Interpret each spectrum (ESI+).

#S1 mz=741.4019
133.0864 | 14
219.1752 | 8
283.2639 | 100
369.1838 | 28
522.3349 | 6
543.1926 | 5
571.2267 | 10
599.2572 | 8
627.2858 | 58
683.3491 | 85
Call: Candidate ion formulas, none certain: C33H61N2O16+ (score 0.09, explains 94%). Observed at 510 s.

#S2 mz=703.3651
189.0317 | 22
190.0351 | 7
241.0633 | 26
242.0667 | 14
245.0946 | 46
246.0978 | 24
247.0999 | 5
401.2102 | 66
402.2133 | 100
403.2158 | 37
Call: Best ion formula, uncertain: C35H59O10P2+. What was isolated is the M+2 isotope of that ion. (p = 0.68). Observed at 511 s.

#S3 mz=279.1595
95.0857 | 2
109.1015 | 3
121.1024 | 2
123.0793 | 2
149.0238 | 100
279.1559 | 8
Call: [M+H]+ of C16H22O4; a weak lead is Dibutyl phthalate, CCCCOC(=O)c1ccccc1C(=O)OCCCC or something close to it. Class: Benzene and substituted derivatives. (p = 0.52). Observed at 511 s.
Fragment ions: 149.0238 C8H5O3+ (C8H18O lost)
Candidates for C16H22O4 [M+H]+, with the chance of each: Dibutyl phthalate, CCCCOC(=O)c1ccccc1C(=O)OCCCC (0.52) | Diisobutyl phthalate, CC(C)COC(=O)c1ccccc1C(=O)OCC(C)C (0.07) | MEHP, CCCCC(CC)COC(=O)c1ccccc1C(=O)O (0.05) | none of these (0.36)

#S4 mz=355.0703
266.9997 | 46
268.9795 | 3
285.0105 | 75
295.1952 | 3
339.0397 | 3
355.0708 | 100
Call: Likely siloxane background ion. (p = 0.95). Observed at 516 s.

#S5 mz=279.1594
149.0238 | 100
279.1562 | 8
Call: [M+H]+ of C16H22O4; a weak lead is Dibutyl phthalate, CCCCOC(=O)c1ccccc1C(=O)OCCCC or something close to it. (p = 0.52). Observed at 518 s.
Fragment ions: 279.1562 C16H23O4+ precursor | 149.0238 C8H5O3+ (C8H18O lost)
Candidates for C16H22O4 [M+H]+, with the chance of each: Dibutyl phthalate, CCCCOC(=O)c1ccccc1C(=O)OCCCC (0.52) | Diisobutyl phthalate, CC(C)COC(=O)c1ccccc1C(=O)OCC(C)C (0.07) | MEHP, CCCCC(CC)COC(=O)c1ccccc1C(=O)O (0.05) | none of these (0.36)

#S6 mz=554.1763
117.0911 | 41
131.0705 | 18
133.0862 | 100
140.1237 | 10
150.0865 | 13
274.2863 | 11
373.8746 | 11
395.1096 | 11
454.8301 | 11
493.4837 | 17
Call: Best ion formula, uncertain: C28H32N3O5S2+. (p = 0.57). Observed at 519 s.
Fragment ions: 150.0865 C4H12N3O3+ | 131.0705 C6H11O3+ | 117.0911 C6H13O2+
Candidates for C28H31N3O5S2 [M+H]+, with the chance of each: CCOC(=O)c1c(NC(=O)c2ccc(S(=O)(=O)N3CCCc4ccccc43)cc2)sc2c1CCN(CC)C2 (0.27) | none of these (0.73)

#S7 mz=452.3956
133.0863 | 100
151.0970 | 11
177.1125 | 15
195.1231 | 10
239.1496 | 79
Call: C24H54NO6+; most likely C24H50O6 as [M+NH4]+. No structure assigned. Class: Organooxygen compounds. (p = 0.75). Observed at 525 s.
Fragment ions: 239.1496 C10H23O6+ | 195.1231 C8H19O5+ | 151.0970 C6H15O4+
Candidates for C24H50O6 [M+NH4]+, with the chance of each: CCCCCCCCCCCCCCOCCOCCOCCOCCOCCO (0.30) | CCCCCCCCCCCCC(C)OCCOCCOCCOCCOCCO (in silico) (0.05) | none of these (0.65)

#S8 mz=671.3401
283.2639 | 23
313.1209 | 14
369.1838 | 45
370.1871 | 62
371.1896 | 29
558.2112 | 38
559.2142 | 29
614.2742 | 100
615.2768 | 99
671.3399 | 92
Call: Neutral losses: C4H8 to 615.2768. Observed at 525 s.

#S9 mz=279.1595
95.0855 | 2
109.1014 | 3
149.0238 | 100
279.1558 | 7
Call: [M+H]+ of C16H22O4; a weak lead is Dibutyl phthalate, CCCCOC(=O)c1ccccc1C(=O)OCCCC or something close to it. Class: Benzene and substituted derivatives. (p = 0.52). Observed at 529 s.
Fragment ions: 149.0238 C8H5O3+ (C8H18O lost)
Candidates for C16H22O4 [M+H]+, with the chance of each: Dibutyl phthalate, CCCCOC(=O)c1ccccc1C(=O)OCCCC (0.52) | Diisobutyl phthalate, CC(C)COC(=O)c1ccccc1C(=O)OCC(C)C (0.07) | MEHP, CCCCC(CC)COC(=O)c1ccccc1C(=O)O (0.05) | none of these (0.36)

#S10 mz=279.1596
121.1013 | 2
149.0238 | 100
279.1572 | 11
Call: Likely Dibutyl phthalate, CCCCOC(=O)c1ccccc1C(=O)OCCCC or a close isomer (C16H22O4, [M+H]+). (p = 0.71). Observed at 536 s.
Fragment ions: 279.1572 C16H23O4+ precursor | 149.0238 C8H5O3+ (C8H18O lost)
Candidates for C16H22O4 [M+H]+, with the chance of each: Dibutyl phthalate, CCCCOC(=O)c1ccccc1C(=O)OCCCC (0.71) | Diisobutyl phthalate, CC(C)COC(=O)c1ccccc1C(=O)OCC(C)C (0.07) | MEHP, CCCCC(CC)COC(=O)c1ccccc1C(=O)O (0.04) | Octyl hydrogen phthalate, CCCCCCCCOC(=O)c1ccccc1C(=O)O (0.03) | none of these (0.15)

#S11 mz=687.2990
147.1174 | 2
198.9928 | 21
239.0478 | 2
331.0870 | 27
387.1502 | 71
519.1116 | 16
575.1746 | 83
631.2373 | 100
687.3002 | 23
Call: Neutral losses: C4H8 to 631.2373. Candidate ion formulas, none certain: C29H52O16P+ (score 0.23, explains 100%). Observed at 566 s.

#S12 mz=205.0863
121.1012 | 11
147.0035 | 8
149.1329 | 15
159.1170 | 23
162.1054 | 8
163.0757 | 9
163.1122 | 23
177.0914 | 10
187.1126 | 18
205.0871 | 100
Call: Best ion formula, uncertain: C12H13O3+. A better scan would help confirm this. Observed at 577 s.

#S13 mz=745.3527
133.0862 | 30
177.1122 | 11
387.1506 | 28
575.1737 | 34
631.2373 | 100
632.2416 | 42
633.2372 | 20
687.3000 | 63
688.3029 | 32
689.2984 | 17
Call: Not annotated. Observed at 591 s.

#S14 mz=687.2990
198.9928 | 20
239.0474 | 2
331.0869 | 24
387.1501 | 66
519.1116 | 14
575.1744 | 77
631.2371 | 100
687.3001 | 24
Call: Neutral losses: C4H8 to 631.2371. Candidate ion formulas, none certain: C29H52O16P+ (score 0.19, explains 100%). Observed at 598 s.

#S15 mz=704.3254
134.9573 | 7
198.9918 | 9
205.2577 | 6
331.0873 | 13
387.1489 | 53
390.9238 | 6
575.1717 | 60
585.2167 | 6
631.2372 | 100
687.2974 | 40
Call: Neutral losses: NH3 to 687.2974. Candidate ion formulas, none certain: C36H50NO13+ (score 0.30, explains 59%). Observed at 598 s.

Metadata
Sample origin: Homo sapiens
Mass spectrometer: LTQ Velos ETD
This injection: method: lipidomics LC-MS/MS positive mode; clinical group: reference population (no known metabolic disease); material: cerebrospinal fluid
Data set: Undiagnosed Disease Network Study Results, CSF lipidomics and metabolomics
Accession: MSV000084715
